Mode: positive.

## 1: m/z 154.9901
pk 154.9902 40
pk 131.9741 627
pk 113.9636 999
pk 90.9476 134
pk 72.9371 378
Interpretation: Likely inorganic or metal-containing ion. (p = 0.80). It comes off at 1.6 min.

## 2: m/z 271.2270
pk 249.0541 710
pk 231.0446 550
pk 123.1167 468 C9H15+
pk 109.1010 698 C8H13+
pk 95.0854 999 C7H11+
pk 89.0599 475
pk 83.0856 604 C6H11+
pk 81.0698 813 C6H9+
pk 69.0701 644 C5H9+
pk 58.0654 854
Interpretation: Likely formula C16H30O3 ([M+H]+, ion C16H31O3+). (p = 0.89). It comes off at 1.7 min.

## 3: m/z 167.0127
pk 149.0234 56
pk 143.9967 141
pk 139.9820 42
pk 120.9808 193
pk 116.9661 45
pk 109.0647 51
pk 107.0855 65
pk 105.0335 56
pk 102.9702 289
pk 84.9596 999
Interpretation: Likely inorganic or metal-containing ion. (p = 0.80). It comes off at 1.6 min.

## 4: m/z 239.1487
pk 239.1490 123 C10H23O6+ (precursor)
pk 195.1227 59 C8H19O5+ loss of C2H4O
pk 177.1120 52
pk 163.0752 67
pk 133.0859 437
pk 107.0704 49 C4H11O3+
pk 105.0334 107 C7H5O+
pk 89.0597 999 C4H9O2+
Interpretation: [M+H]+ of C10H22O6; probably pentaethylene glycol, OCCOCCOCCOCCOCCO or a near isomer. Likely class: Organooxygen compounds. (p = 0.72). It comes off at 1.6 min.
Chance of each structure for C10H22O6 [M+H]+: pentaethylene glycol, OCCOCCOCCOCCOCCO: 0.39; not listed: 0.61

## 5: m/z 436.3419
pk 276.8569 47
pk 200.1031 43
pk 167.0334 178 C8H7O4+
pk 149.0233 999 C8H5O3+
pk 121.8933 40
pk 92.9124 42
pk 89.0595 79
pk 71.0856 158 C5H11+
pk 57.0701 77 C4H9+
Interpretation: Likely formula C26H42O4 ([M+NH4]+, ion C26H46NO4+). Likely class: Benzene and substituted derivatives. (p = 0.92). It comes off at 1.6 min.
Chance of each structure for C26H42O4 [M+NH4]+: Dinonyl phthalate, CCCCCCCCCOC(=O)c1ccccc1C(=O)OCCCCCCCCC: 0.11; Octyl decyl phthalate, CCCCCCCCCCOC(=O)c1ccccc1C(=O)OCCCCCCCC: 0.05; 1-O-heptyl 2-O-undecyl benzene-1,2-dicarboxylate, CCCCCCCCCCCOC(=O)c1ccccc1C(=O)OCCCCCCC: 0.04; bis(2-ethylheptyl) benzene-1,2-dicarboxylate, CCCCCC(CC)COC(=O)c1ccccc1C(=O)OCC(CC)CCCCC: 0.03; not listed: 0.77

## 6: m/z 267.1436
pk 249.1485 80
pk 244.8856 234
pk 239.1488 253 C10H23O6+ loss of CO
pk 216.8904 72
pk 209.1170 74
pk 177.1117 78
pk 133.0858 551
pk 99.0440 76 C5H7O2+
pk 89.0597 999 C4H9O2+
pk 73.0284 839 C3H5O2+
Interpretation: Likely formula C11H22O7 ([M+H]+, ion C11H23O7+). (p = 0.88). It comes off at 1.7 min.
Chance of each structure for C11H22O7 [M+H]+: O=COCCOCCOCCOCCOCCO (in silico): 0.18; not listed: 0.82

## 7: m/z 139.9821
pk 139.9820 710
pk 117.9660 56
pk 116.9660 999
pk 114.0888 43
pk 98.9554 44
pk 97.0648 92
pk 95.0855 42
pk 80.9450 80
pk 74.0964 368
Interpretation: Likely inorganic or metal-containing ion. This scan alone may not settle the call. (p = 0.78). It comes off at 1.6 min.

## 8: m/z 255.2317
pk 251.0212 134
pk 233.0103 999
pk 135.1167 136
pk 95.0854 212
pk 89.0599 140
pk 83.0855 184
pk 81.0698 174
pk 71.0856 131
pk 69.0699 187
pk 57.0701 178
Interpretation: Composition C16H31O2+; not identified further. It comes off at 1.6 min.

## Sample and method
Source given for the study: built environment
MS platform: Q Exactive
Study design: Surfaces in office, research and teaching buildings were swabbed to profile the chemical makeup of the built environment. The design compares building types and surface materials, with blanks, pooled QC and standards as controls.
Sample: material: metal surface swab; setting: research building; method: C18 positive ESI Q Exactive Plus; extract: 50% ethanol; surface location: WomensRestroom_DoorHandle
Study: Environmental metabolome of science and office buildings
Tags: built environment
